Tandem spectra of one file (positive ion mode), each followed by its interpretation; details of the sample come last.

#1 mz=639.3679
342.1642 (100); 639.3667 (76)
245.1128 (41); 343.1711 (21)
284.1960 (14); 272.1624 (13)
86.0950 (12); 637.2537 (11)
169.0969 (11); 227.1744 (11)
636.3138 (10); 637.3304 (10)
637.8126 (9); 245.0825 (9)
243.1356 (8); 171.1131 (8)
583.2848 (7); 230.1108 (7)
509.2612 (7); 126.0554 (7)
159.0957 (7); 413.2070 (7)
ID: Fragments with one fitting formula: 171.1131 C8H15N2O2+, 169.0969 C8H13N2O2+, 126.0554 C6H8NO2+. No confident formula. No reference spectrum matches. Retention time: 146 s.

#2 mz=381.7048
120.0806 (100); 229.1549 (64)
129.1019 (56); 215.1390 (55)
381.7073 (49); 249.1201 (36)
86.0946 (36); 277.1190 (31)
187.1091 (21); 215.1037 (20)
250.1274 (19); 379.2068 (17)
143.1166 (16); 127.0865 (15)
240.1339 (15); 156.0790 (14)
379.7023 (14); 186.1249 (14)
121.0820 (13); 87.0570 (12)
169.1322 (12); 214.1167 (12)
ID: Fragments with one fitting formula: 129.1019 C6H13N2O+, 127.0865 C6H11N2O+, 120.0806 C8H10N+. Possible markers: 120.0806 (phenylalanine immonium). No confident formula. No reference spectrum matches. Retention time: 147 s.

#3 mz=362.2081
362.2086 (100) precursor; 247.1443 (79) C14H19N2O2+
120.0808 (75) C8H10N+; 116.0709 (40) C5H10NO2+
86.0957 (38) C5H12N+; 263.1369 (35)
217.1348 (16); 245.1340 (14)
360.1897 (13); 229.1591 (13) C16H21O+
121.0835 (13); 104.0501 (13) C7H6N+
230.1236 (12); 219.1461 (11)
129.1031 (11) C6H13N2O+; 248.1449 (10)
202.1268 (9); 213.1202 (9)
345.1819 (8) C19H25N2O4+ (loss of NH3); 219.1082 (8)
201.1307 (7); 312.1696 (6) C18H22N3O2+ (loss of CH6O2)
ID: [M+H]+ of C19H27N3O4; a weak lead is Val-Phe-Pro, CC(C)C(N)C(=O)NC(Cc1ccccc1)C(=O)N1CCCC1C(=O)O or something close to it. Class: Carboxylic acids and derivatives. Estimated probability 0.51. Retention time: 148 s.

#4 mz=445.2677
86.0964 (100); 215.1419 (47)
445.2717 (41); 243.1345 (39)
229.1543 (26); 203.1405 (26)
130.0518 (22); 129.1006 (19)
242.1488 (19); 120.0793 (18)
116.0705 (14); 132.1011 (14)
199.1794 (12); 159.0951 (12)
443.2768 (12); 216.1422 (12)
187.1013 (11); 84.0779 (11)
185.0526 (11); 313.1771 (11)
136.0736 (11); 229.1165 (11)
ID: Fragments with one fitting formula: 116.0705 C5H10NO2+, 86.0964 C5H12N+. Possible markers: 86.0964 (leucine or isoleucine immonium). No confident formula. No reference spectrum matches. Retention time: 148 s.

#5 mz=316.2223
157.1338 (100) C8H17N2O+; 86.0959 (91) C5H12N+
185.1278 (79) C9H17N2O2+; 120.0797 (32) C8H10N+
186.1013 (13); 316.2206 (13) precursor
132.0970 (13); 158.1355 (12)
129.0999 (11); 217.1283 (11)
175.1256 (10); 219.1384 (10) C14H19O2+ (loss of CH11N3O2)
155.1260 (8); 201.1211 (8)
263.8397 (8); 118.0884 (8)
158.1111 (8); 110.0690 (8)
143.1094 (8); 213.1382 (8) C14H17N2+
244.1687 (8); 251.1546 (8)
ID: Likely formula C15H29N3O4 ([M+H]+, ion C15H30N3O4+). Estimated probability 0.80. Retention time: 149 s.
Chance of each structure for C15H29N3O4 [M+H]+: Leu-Ala-Leu, CC(C)CC(N)C(=O)NC(C)C(=O)NC(CC(C)C)C(=O)O, p=0.15; Ala-Ile-Ile, CCC(C)C(NC(=O)C(NC(=O)C(C)N)C(C)CC)C(=O)O, p=0.08; Ala-Leu-Ile, CCC(C)C(NC(=O)C(CC(C)C)NC(=O)C(C)N)C(=O)O, p=0.06; Ala-Ile-Leu, CCC(C)C(NC(=O)C(C)N)C(=O)NC(CC(C)C)C(=O)O, p=0.06; Ile-Ala-Ile, CCC(C)C(N)C(=O)NC(C)C(=O)NC(C(=O)O)C(C)CC, p=0.05; not listed, p=0.60

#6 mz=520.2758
203.1022 (100) C8H15N2O4+; 520.2767 (64) precursor
120.0809 (34) C8H10N+; 350.1695 (22) C17H24N3O5+
171.1121 (13) C8H15N2O2+; 143.1167 (13)
86.0951 (10); 318.1805 (9) C17H24N3O3+
518.2655 (8); 351.1751 (7)
517.7858 (7); 517.2994 (7)
215.1379 (6) C10H19N2O3+; 243.1339 (6) C11H19N2O4+
204.1075 (6); 171.0790 (5)
197.1313 (5); 249.1192 (5) C8H17N4O5+
228.1350 (4); 110.0714 (4) C5H8N3+
217.1338 (4) C13H17N2O+; 389.1563 (4)
ID: Ion formula probably C25H38N5O7+. Estimated probability 0.54. Retention time: 149 s.

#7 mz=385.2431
229.1542 (100) C11H21N2O3+; 215.1372 (31)
129.1024 (25) C6H13N2O+; 86.0958 (23) C5H12N+
385.2472 (14) precursor; 369.2369 (12)
120.0789 (12); 270.1805 (11) C13H24N3O3+
383.2168 (10); 230.1551 (9)
171.1132 (9) C8H15N2O2+; 136.0763 (8) C8H10NO+
104.0560 (8); 298.2086 (8)
203.1389 (7) C9H19N2O3+; 214.1161 (7)
342.0347 (7); 116.0702 (7) C5H10NO2+
256.1668 (7); 167.0937 (7)
229.1204 (7); 173.1293 (6)
ID: Likely formula C18H32N4O5 ([M+H]+, ion C18H33N4O5+). Estimated probability 0.87. Retention time: 149 s.

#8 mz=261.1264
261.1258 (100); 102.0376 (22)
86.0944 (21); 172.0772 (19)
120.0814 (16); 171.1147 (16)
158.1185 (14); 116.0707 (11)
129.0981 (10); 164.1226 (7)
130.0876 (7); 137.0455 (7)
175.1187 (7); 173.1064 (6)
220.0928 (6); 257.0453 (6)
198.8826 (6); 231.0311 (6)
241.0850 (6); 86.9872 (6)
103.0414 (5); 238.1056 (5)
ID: Ion formula probably C11H21N2O3S+. A better scan would help confirm this. Retention time: 151 s.

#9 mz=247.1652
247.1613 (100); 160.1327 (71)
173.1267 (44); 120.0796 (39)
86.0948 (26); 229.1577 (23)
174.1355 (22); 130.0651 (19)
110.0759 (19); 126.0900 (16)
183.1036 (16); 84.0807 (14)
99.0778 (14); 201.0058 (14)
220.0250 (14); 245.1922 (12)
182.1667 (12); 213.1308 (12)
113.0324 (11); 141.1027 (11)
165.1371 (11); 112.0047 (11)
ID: Fragments with one fitting formula: 141.1027 C7H13N2O+, 84.0807 C5H10N+. Possible markers: 84.0807 (lysine or pipecolate immonium). No confident formula. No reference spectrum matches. Retention time: 153 s.

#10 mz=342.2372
229.1566 (100) C14H19N3+•; 342.2391 (60) precursor
86.0963 (36) C5H12N+; 227.1746 (21) C12H23N2O2+
120.0780 (21); 116.0719 (18)
173.1266 (14); 199.1789 (13)
183.1515 (12); 211.1466 (12)
129.1014 (9) C6H13N2O+; 201.1250 (9)
340.6988 (9); 294.8504 (9)
227.1257 (8); 325.1764 (8)
177.1001 (7); 340.1953 (7)
334.2050 (7); 256.1797 (6) C16H22N3+ (loss of CH10O4)
320.1694 (6); 185.0980 (6)
ID: Likely formula C17H31N3O4 ([M+H]+, ion C17H32N3O4+). A better scan would help confirm this. Estimated probability 0.92. Retention time: 154 s.

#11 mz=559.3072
559.3102 (100) precursor; 201.1244 (66)
470.2615 (52) C21H36N5O7+ (loss of C3H7NO2); 357.1783 (46) C17H27NO7+•
556.7991 (32); 101.0700 (31) C4H9N2O+
556.2857 (27); 215.1425 (26) C15H19O+
86.0967 (26) C5H12N+; 229.1255 (24)
556.3137 (23); 557.2881 (21)
557.3368 (18); 214.1582 (17) C15H20N+
197.1287 (17) C10H17N2O2+; 216.1195 (16)
200.1323 (15); 159.0932 (15)
331.1891 (15) C20H27O4+; 213.1227 (13) C10H17N2O3+
235.1156 (13) C6H15N6O4+; 471.2635 (13)
ID: Likely formula C24H42N6O9 ([M+H]+, ion C24H43N6O9+). A better scan would help confirm this. Estimated probability 0.75. Retention time: 155 s.

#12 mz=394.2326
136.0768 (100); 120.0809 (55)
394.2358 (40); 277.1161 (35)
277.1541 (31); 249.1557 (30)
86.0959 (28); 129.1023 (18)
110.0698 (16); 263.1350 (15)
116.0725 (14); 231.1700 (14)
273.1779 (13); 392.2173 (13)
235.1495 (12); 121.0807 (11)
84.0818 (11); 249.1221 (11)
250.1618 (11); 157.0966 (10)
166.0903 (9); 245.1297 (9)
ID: Ion formula probably C20H32N3O5+. This ion alone may not settle the call. Retention time: 155 s.

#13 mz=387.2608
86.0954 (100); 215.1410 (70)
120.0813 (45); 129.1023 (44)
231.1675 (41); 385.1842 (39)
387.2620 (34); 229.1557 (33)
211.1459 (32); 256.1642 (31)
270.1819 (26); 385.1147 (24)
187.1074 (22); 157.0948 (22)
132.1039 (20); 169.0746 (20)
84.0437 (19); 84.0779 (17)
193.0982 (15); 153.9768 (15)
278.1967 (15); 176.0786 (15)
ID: Fragments with one fitting formula: 129.1023 C6H13N2O+, 120.0813 C8H10N+, 84.0437 C4H6NO+. Possible markers: 120.0813 (phenylalanine immonium), 84.0437 (glutamate or glutamine fragment). No confident formula. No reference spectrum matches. Retention time: 156 s.

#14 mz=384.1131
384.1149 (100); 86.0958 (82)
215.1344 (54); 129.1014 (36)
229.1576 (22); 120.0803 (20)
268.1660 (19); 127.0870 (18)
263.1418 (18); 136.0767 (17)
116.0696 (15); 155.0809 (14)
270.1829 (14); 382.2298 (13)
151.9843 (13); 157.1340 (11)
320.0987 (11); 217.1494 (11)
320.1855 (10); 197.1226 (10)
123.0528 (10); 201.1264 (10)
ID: Fragments with one fitting formula: 157.1340 C8H17N2O+, 127.0870 C6H11N2O+, 120.0803 C8H10N+, 86.0958 C5H12N+. Possible markers: 120.0803 (phenylalanine immonium), 86.0958 (leucine or isoleucine immonium). No confident formula. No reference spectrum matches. Retention time: 157 s.

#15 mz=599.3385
599.3397 (100) precursor; 397.2078 (17) C18H29N4O6+
284.1247 (14) C12H18N3O5+; 155.0788 (13)
596.2935 (13); 597.2869 (13)
86.0950 (12); 227.1006 (8)
597.3393 (8); 486.2495 (8)
398.2143 (7) C15H32N3O9+; 596.8105 (7)
183.1487 (7) C10H19N2O+; 201.1248 (7)
244.0931 (7) C9H14N3O5+; 118.0873 (7)
159.0917 (6) C10H11N2+; 245.1130 (6) C10H17N2O5+
120.0799 (6) C8H10N+; 215.1402 (6)
487.2549 (6) C25H35N4O6+; 256.1263 (5)
ID: Likely formula C27H46N6O9 ([M+H]+, ion C27H47N6O9+). Class: Polypeptides. A better scan would help confirm this. Estimated probability 0.92. Retention time: 157 s.

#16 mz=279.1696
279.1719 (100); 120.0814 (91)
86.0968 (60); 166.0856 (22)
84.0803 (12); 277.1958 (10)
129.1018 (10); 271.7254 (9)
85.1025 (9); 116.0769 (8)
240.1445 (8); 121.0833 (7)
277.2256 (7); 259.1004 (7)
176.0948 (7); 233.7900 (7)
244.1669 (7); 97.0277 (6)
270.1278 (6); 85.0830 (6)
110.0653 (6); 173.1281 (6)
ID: Fragments with one fitting formula: 173.1281 C8H17N2O2+, 129.1018 C6H13N2O+, 86.0968 C5H12N+, 84.0803 C5H10N+. Possible markers: 86.0968 (leucine or isoleucine immonium). No confident formula. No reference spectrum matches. Retention time: 158 s.

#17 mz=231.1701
160.1341 (100) C8H18NO2+ (loss of C3H5NO); 231.1709 (85) precursor
157.1326 (46) C8H17N2O+ (loss of C3H6O2); 86.0955 (28) C5H12N+
130.0662 (10); 161.1329 (8)
184.1716 (8); 177.0910 (8)
112.0847 (7); 215.1239 (7)
229.0848 (7); 93.0566 (7)
172.0260 (7); 130.1140 (6)
95.0909 (5); 185.1211 (5)
169.0993 (5); 87.0993 (5)
171.1092 (5); 214.1197 (5)
150.1018 (5); 197.1217 (5)
ID: Likely formula C11H22N2O3 ([M+H]+, ion C11H23N2O3+). A better scan would help confirm this. Estimated probability 0.79. Retention time: 158 s.

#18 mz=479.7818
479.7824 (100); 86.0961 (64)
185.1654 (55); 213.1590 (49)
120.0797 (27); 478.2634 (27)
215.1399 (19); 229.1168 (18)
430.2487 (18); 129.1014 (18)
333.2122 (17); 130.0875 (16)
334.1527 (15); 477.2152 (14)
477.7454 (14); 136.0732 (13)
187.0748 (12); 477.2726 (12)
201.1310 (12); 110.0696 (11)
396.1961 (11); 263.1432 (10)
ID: Fragments with one fitting formula: 86.0961 C5H12N+. Possible markers: 86.0961 (leucine or isoleucine immonium). No confident formula. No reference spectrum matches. Retention time: 158 s.

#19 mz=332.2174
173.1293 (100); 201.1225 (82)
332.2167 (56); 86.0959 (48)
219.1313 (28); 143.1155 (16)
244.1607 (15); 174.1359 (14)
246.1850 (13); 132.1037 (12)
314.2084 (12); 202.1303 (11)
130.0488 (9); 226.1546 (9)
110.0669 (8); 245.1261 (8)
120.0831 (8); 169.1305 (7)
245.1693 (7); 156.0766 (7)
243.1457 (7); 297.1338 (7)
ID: Ion formula probably C15H30N3O5+. Retention time: 159 s.

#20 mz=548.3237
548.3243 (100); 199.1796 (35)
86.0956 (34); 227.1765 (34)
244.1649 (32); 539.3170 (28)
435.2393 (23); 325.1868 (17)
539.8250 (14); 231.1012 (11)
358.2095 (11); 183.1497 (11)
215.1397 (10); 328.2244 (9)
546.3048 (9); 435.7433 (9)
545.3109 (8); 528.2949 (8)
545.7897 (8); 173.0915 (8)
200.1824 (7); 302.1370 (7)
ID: Fragments with one fitting formula: 173.0915 C7H13N2O3+. No confident formula. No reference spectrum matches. Retention time: 160 s.

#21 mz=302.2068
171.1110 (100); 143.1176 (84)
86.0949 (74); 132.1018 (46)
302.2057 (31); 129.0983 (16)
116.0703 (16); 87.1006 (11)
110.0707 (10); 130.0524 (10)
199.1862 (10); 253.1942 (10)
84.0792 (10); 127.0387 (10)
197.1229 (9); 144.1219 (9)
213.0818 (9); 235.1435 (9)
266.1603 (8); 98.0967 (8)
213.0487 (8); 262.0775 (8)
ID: Ion formula C14H28N3O4+; adduct and structure open. A better scan would help confirm this. Retention time: 160 s.

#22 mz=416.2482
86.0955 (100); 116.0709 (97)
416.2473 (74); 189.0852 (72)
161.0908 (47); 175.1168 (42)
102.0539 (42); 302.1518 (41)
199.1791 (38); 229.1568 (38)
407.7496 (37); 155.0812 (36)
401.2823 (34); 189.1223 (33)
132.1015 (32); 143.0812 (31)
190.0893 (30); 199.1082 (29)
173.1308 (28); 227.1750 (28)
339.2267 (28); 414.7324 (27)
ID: Fragments with one fitting formula: 155.0812 C7H11N2O2+, 143.0812 C6H11N2O2+, 132.1015 C6H14NO2+, 116.0709 C5H10NO2+. No confident formula. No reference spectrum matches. Retention time: 160 s.

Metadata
Sample origin: Mus musculus
Mass spectrometer: maXis
Preparation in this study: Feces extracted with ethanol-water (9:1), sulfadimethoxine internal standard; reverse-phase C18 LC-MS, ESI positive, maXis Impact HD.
Sample metadata: health: HCC; strain: C57Bl/6; extract: ethanol-water (9:1); time: 11 months; method: reverse phase C18, ESI positive, maXis Impact HD; antibiotics: none; material: feces; treatment: high-fat diet
Dataset: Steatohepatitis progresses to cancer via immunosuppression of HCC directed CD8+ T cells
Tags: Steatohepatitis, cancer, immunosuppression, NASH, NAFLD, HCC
